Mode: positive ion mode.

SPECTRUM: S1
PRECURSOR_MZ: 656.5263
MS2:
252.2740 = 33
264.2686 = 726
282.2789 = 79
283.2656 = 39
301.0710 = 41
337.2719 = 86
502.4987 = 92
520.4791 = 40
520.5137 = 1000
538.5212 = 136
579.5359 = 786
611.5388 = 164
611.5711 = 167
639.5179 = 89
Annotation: The ion is C41H70NO5+. Likely class: Glycerolipids. A better scan would help confirm this. Eluted at 6.8 min.
Peaks: 264.2686 = C18H34N+; 282.2789 = C18H36NO+; 502.4987 = C34H64NO+

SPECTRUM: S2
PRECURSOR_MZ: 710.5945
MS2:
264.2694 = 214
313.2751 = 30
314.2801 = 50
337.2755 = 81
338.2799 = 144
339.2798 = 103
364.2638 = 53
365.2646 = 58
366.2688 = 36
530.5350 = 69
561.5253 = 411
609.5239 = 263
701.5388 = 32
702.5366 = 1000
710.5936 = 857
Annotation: Ion formula probably C42H80NO7+. A better scan would help confirm this. Eluted at 6.8 min.

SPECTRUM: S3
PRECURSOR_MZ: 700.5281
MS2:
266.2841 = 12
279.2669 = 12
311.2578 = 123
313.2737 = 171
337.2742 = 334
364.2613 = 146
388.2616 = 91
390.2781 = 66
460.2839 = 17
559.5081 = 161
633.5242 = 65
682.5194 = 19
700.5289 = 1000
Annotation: A weak lead: PE O-34:3, C39H74NO7P, [M+H]+. Eluted at 6.7 min.
Peaks: 311.2578 = C19H35O3+; 313.2737 = C19H37O3+; 337.2742 = C21H37O3+; 364.2613 = C18H39NO4P+; 388.2616 = C20H39NO4P+; 390.2781 = C20H41NO4P+; 460.2839 = C23H43NO6P+; 559.5081 = C37H67O3+; 633.5242 = C36H74O6P+ (C3HNO lost); 682.5194 = C39H73NO6P+ (H2O lost); 700.5289 = C39H75NO7P+ (precursor)

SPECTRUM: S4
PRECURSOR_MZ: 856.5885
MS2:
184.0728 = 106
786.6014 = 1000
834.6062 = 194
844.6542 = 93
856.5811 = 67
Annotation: Ion formula probably C48H84NNaO8P+. A better scan would help confirm this. Eluted at 6.8 min.

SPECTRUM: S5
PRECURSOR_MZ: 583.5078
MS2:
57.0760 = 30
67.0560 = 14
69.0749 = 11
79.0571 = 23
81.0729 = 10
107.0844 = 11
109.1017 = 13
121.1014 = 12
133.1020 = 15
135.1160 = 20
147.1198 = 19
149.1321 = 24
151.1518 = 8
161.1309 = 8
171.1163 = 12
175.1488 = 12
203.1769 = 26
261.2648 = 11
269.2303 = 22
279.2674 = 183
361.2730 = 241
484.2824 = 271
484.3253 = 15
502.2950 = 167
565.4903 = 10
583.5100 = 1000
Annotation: By mass alone: 149.1321 C11H17+, 133.1020 C10H13+. No confident formula. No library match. Eluted at 6.7 min.

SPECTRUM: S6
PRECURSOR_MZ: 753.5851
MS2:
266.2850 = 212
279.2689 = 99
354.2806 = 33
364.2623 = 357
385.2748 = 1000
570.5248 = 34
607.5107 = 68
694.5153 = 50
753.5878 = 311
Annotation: A weak lead: SM 36:1;O2, C41H83N2O6P, [M+Na]+. Eluted at 6.5 min.
Peaks: 266.2850 = C18H36N+; 279.2689 = C19H35O+; 694.5153 = C38H74NNaO6P+ (C3H9N lost); 753.5878 = C41H83N2NaO6P+ (precursor)

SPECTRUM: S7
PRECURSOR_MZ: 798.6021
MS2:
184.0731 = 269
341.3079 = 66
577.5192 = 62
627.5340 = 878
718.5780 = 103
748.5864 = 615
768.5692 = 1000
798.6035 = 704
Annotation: Ion formula probably C45H85NO8P+. Eluted at 6.9 min.
Peaks: 184.0731 = C5H15NO4P+; 577.5192 = C37H69O4+; 627.5340 = C41H71O4+; 718.5780 = C40H81NO7P+ (C5H4O lost); 748.5864 = C41H83NO8P+ (C4H2 lost); 768.5692 = C44H81O8P+•; 798.6035 = C45H85NO8P+ (precursor)

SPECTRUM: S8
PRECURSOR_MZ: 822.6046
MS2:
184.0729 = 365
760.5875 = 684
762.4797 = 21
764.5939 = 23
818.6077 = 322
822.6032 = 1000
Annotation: Ion formula probably C47H85NO8P+. Eluted at 6.7 min.

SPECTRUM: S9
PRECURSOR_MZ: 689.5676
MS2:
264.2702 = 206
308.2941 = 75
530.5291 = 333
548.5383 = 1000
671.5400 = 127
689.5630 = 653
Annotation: Likely inorganic or metal-containing ion. Eluted at 6.6 min.

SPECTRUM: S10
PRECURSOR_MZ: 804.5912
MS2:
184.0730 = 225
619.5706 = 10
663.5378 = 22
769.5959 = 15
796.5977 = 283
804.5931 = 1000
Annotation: Ion formula probably C47H83NO7P+. Eluted at 6.7 min.

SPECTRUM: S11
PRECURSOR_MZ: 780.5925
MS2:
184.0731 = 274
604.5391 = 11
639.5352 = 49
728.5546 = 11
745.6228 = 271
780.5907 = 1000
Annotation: Ion formula probably C45H83NO7P+. Eluted at 6.8 min.
Peaks: 184.0731 = C5H15NO4P+; 780.5907 = C45H83NO7P+ (precursor)

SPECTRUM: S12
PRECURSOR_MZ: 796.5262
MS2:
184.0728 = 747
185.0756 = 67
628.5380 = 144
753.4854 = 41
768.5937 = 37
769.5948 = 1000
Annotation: The ion is C45H76NNaO7P+. This ion alone may not settle the call. Eluted at 6.7 min.

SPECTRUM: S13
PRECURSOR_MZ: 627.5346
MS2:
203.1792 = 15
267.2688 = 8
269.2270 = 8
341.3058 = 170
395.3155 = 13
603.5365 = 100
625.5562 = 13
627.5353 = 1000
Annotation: Ion formula probably C41H71O4+. Eluted at 7.0 min.
Peaks: 203.1792 = C15H23+; 267.2688 = C18H35O+; 269.2270 = C20H29+; 341.3058 = C21H41O3+; 395.3155 = C24H43O4+; 627.5353 = C41H71O4+ (precursor)

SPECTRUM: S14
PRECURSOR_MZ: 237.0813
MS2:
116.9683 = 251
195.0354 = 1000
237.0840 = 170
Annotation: Reads as calcium adduct ion (CaC8H21O3S+). Eluted at 6.5 min.

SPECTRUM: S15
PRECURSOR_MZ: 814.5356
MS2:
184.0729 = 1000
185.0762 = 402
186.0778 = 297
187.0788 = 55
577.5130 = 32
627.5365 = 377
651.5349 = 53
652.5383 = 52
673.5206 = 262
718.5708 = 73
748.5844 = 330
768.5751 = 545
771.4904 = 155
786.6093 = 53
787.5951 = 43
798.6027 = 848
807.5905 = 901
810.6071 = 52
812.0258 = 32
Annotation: The ion is C45H78NNaO8P+. This ion alone may not settle the call. Eluted at 6.9 min.

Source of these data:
Organism: Rattus norvegicus
Preparation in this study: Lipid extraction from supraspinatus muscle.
Time: 30 days after surgery
Material: supraspinatus muscle
Health: rotator cuff tear
Setting: left shoulder
Data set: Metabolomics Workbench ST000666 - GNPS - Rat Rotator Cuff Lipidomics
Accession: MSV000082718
